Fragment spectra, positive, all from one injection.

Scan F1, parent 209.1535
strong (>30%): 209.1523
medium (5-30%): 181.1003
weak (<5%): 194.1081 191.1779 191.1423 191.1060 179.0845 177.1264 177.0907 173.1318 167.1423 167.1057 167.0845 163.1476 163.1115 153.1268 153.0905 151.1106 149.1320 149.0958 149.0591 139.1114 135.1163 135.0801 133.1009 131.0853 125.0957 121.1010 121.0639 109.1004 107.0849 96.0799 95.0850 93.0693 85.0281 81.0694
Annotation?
Ion formula C13H21O2+; adduct and structure open. Observed at 8.5 min.
Peak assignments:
- 209.1523 = C13H21O2+ (precursor)
- 191.1423 = C13H19O+ (loss of H2O)
- 177.1264 = C12H17O+ (loss of CH4O)
- 173.1318 = C13H17+ (loss of 2 H2O)
- 167.1423 = C11H19O+ (loss of C2H2O)
- 167.1057 = C10H15O2+ (loss of C3H6)
- 163.1476 = C12H19+ (loss of CH2O2)
- 163.1115 = C11H15O+ (loss of C2H6O)
- 153.1268 = C10H17O+ (loss of C3H4O)
- 153.0905 = C9H13O2+ (loss of C4H8)
- 151.1106 = C10H15O+ (loss of C3H6O)
- 149.1320 = C11H17+ (loss of C2H4O2)
- 149.0958 = C10H13O+ (loss of C3H8O)
- 139.1114 = C9H15O+ (loss of C4H6O)
- 135.1163 = C10H15+ (loss of C3H6O2)
- 135.0801 = C9H11O+ (loss of C4H10O)
- 133.1009 = C10H13+ (loss of C3H8O2)
- 131.0853 = C10H11+ (loss of C3H10O2)
- 125.0957 = C8H13O+ (loss of C5H8O)
- 121.1010 = C9H13+ (loss of C4H8O2)
- 121.0639 = C8H9O+ (loss of C5H12O)
- 109.1004 = C8H13+
- 107.0849 = C8H11+
- 95.0850 = C7H11+
- 93.0693 = C7H9+
- 85.0281 = C4H5O2+
- 81.0694 = C6H9+

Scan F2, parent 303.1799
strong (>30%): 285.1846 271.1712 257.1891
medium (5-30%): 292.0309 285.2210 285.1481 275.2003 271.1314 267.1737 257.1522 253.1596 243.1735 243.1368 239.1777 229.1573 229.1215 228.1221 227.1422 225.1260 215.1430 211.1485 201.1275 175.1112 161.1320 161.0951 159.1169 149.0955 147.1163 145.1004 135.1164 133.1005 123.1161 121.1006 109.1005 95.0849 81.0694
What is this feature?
Ion formula C15H27O6+; adduct and structure open. This scan alone may not settle the call. Observed at 8.4 min.

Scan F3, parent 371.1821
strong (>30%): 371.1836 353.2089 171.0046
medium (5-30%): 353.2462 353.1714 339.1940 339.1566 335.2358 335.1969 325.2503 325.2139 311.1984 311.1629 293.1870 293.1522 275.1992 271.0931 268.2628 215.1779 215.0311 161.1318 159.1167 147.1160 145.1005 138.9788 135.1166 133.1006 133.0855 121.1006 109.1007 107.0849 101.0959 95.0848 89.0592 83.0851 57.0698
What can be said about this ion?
Best ion formula, uncertain: C20H28NaO5+. Observed at 8.5 min.
Peak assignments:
- 371.1836 = C20H28NaO5+ (precursor)
- 353.1714 = C20H26NaO4+ (loss of H2O)
- 311.1629 = C20H23O3+ (loss of H5NaO2)
- 293.1870 = C19H26NaO+ (loss of CH2O4)
- 293.1522 = C20H21O2+ (loss of H7NaO3)
- 275.1992 = C18H27O2+ (loss of C2HNaO3)
- 271.0931 = C14H16NaO4+
- 215.1779 = C16H23+
- 215.0311 = C10H8NaO4+
- 161.1318 = C12H17+
- 159.1167 = C12H15+
- 147.1160 = C11H15+
- 145.1005 = C11H13+
- 135.1166 = C10H15+
- 133.1006 = C10H13+
- 121.1006 = C9H13+
- 109.1007 = C8H13+
- 107.0849 = C8H11+
- 101.0959 = C6H13O+
- 95.0848 = C7H11+
- 83.0851 = C6H11+
- 57.0698 = C4H9+

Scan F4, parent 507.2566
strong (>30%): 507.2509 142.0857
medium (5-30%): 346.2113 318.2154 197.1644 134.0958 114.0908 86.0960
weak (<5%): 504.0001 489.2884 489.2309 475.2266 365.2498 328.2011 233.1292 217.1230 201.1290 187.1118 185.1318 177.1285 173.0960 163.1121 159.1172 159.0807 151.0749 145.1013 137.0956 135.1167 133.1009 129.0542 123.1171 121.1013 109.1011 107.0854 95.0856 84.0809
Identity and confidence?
By mass alone: 142.0857 C7H12NO2+, 134.0958 C9H12N+, 133.1009 C10H13+, 114.0908 C6H12NO+, 86.0960 C5H12N+, 84.0809 C5H10N+. Observed at 8.2 min.

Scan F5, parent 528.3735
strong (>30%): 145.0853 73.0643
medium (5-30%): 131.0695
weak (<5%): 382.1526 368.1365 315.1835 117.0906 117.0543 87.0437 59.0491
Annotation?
C25H54NO10+; most likely C25H50O10 as [M+NH4]+. No structure assigned. Observed at 8.4 min.
Peak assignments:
- 145.0853 = C7H13O3+
- 131.0695 = C6H11O3+
- 117.0543 = C5H9O3+
- 73.0643 = C4H9O+

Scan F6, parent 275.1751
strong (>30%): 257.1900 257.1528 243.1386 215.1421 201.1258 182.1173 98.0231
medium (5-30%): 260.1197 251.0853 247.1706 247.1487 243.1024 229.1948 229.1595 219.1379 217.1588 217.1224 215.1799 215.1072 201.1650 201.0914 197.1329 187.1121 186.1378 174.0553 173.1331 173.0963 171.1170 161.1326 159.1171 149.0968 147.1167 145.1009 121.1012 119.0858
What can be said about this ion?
Ion formula C16H23N2O2+; adduct and structure open. This scan alone may not settle the call. Observed at 8.5 min.

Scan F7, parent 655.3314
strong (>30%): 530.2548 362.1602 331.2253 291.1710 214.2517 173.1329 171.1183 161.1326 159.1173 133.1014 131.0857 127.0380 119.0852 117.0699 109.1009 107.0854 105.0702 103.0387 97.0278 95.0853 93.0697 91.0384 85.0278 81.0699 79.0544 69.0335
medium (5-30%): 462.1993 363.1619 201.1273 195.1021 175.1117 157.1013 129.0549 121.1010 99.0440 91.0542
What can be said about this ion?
Best ion formula, uncertain: C33H51O13+. Observed at 8.2 min.
Peak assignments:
- 331.2253 = C21H31O3+
- 201.1273 = C14H17O+
- 175.1117 = C12H15O+
- 161.1326 = C12H17+
- 157.1013 = C12H13+
- 133.1014 = C10H13+
- 131.0857 = C10H11+
- 129.0549 = C6H9O3+
- 127.0380 = C6H7O3+
- 121.1010 = C9H13+
- 119.0852 = C9H11+
- 117.0699 = C9H9+
- 109.1009 = C8H13+
- 107.0854 = C8H11+
- 105.0702 = C8H9+
- 103.0387 = C4H7O3+
- 99.0440 = C5H7O2+
- 97.0278 = C5H5O2+
- 95.0853 = C7H11+
- 93.0697 = C7H9+
- 91.0542 = C7H7+
- 91.0384 = C3H7O3+
- 85.0278 = C4H5O2+
- 81.0699 = C6H9+
- 79.0544 = C6H7+
- 69.0335 = C4H5O+

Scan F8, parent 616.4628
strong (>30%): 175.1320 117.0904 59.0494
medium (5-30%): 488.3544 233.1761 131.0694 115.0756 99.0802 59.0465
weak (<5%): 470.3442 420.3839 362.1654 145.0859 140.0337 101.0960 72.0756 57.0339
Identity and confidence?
Tentatively PPG (10), CC(O)COC(C)COC(C)COC(C)COC(C)COC(C)COC(C)COC(C)COC(C)COC(C)CO (C30H62O11, [M+NH4]+). Likely class: Organooxygen compounds. Observed at 8.3 min.
Possible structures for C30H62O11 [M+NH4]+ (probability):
- PPG (10), CC(O)COC(C)COC(C)COC(C)COC(C)COC(C)COC(C)COC(C)COC(C)COC(C)CO: 0.65
- CC(O)COC(C)COC(C)COC(C)COC(C)COCC(C)OCC(C)OCC(C)OCC(C)OCC(C)O: 0.07
- other: 0.28
Peak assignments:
- 175.1320 = C9H19O3+
- 131.0694 = C6H11O3+
- 117.0904 = C6H13O2+
- 115.0756 = C6H11O2+
- 101.0960 = C6H13O+
- 99.0802 = C6H11O+
- 59.0494 = C3H7O+

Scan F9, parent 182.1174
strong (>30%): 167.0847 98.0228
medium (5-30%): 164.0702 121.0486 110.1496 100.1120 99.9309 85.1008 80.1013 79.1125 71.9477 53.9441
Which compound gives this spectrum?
By mass alone: 100.1120 C6H14N+, 98.0228 C4H4NO2+, 85.1008 C6H13+. Observed at 8.5 min.

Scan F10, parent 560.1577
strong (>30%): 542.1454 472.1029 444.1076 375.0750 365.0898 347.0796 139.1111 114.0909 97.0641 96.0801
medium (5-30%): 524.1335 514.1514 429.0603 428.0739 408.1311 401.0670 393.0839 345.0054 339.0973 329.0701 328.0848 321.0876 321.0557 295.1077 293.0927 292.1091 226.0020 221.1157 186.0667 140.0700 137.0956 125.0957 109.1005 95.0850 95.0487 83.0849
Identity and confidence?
Losses from the precursor: H2O to 542.1454, CH2O2 to 514.1514. By mass alone: 140.0700 C7H10NO2+, 139.1111 C9H15O+, 137.0956 C9H13O+, 125.0957 C8H13O+, 114.0909 C6H12NO+, 109.1005 C8H13+, 97.0641 C6H9O+, 96.0801 C6H10N+, 95.0850 C7H11+, 95.0487 C6H7O+, 83.0849 C6H11+. Formula candidates: C31H27KN3O5+ (score 0.12, explains 100%). Observed at 8.2 min.

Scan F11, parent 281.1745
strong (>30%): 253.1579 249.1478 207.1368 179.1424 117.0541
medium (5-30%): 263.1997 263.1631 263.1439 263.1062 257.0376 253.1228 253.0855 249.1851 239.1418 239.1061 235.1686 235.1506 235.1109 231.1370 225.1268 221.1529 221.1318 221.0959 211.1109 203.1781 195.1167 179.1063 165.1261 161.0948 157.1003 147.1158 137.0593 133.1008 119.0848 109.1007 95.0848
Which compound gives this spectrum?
Best ion formula, uncertain: C16H25O4+. Another ion of the same compound would help confirm this. Observed at 8.2 min.
Peak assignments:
- 263.1631 = C16H23O3+ (loss of H2O)
- 249.1478 = C15H21O3+ (loss of CH4O)
- 235.1686 = C15H23O2+ (loss of CH2O2)
- 231.1370 = C15H19O2+ (loss of CH6O2)
- 221.1529 = C14H21O2+ (loss of C2H4O2)
- 211.1109 = C15H15O+ (loss of CH10O3)
- 207.1368 = C13H19O2+ (loss of C3H6O2)
- 203.1781 = C15H23+ (loss of CH2O4)
- 195.1167 = C15H15+ (loss of CH10O4)
- 179.1424 = C12H19O+
- 179.1063 = C11H15O2+
- 165.1261 = C11H17O+
- 161.0948 = C11H13O+
- 147.1158 = C11H15+
- 137.0593 = C8H9O2+
- 133.1008 = C10H13+
- 119.0848 = C9H11+
- 117.0541 = C5H9O3+
- 109.1007 = C8H13+
- 95.0848 = C7H11+

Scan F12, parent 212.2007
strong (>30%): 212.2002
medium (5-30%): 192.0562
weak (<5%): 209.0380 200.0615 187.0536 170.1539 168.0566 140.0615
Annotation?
Best ion formula, uncertain: C13H26NO+. This scan alone may not settle the call. Observed at 8.1 min.

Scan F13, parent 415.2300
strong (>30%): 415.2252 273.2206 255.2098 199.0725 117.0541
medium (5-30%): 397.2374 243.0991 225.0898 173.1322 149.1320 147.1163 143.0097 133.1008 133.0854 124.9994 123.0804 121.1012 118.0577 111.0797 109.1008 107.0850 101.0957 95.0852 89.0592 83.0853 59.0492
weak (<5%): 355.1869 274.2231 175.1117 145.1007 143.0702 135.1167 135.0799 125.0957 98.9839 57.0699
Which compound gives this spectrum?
By mass alone: 173.1322 C13H17+, 149.1320 C11H17+, 147.1163 C11H15+, 133.1008 C10H13+, 133.0854 C6H13O3+, 123.0804 C8H11O+, 117.0541 C5H9O3+, 111.0797 C7H11O+, 109.1008 C8H13+, 107.0850 C8H11+, 101.0957 C6H13O+, 95.0852 C7H11+, 89.0592 C4H9O2+, 83.0853 C6H11+, 59.0492 C3H7O+. Formula candidates: C19H36NaO8+ (score 0.09, explains 70%). Observed at 8.4 min.

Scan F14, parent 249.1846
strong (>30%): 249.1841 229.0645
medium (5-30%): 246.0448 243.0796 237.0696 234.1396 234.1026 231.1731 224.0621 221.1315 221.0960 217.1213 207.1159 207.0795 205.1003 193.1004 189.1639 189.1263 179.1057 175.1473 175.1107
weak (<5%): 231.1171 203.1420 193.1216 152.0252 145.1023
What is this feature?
Ion formula C16H25O2+; adduct and structure open. This scan alone may not settle the call. Observed at 8.6 min.

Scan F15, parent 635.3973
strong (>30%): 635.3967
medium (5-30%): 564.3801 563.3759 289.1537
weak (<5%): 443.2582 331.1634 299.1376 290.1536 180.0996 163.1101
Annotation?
Best ion formula, uncertain: C30H60NaO12+. Observed at 8.3 min.
Possible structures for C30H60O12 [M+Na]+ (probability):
- CCCCCCCCCOCCOCCOCCOCCOCCOCCOCCOCCOCCOCCC(=O)O (in silico): 0.15
- other: 0.85
Peak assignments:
- 635.3967 = C30H60NaO12+ (precursor)
- 563.3759 = C29H55O10+ (loss of CH5NaO2)

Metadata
Source given for the study: environmental samples
Mass spectrometer: LTQ Orbitrap Elite
Study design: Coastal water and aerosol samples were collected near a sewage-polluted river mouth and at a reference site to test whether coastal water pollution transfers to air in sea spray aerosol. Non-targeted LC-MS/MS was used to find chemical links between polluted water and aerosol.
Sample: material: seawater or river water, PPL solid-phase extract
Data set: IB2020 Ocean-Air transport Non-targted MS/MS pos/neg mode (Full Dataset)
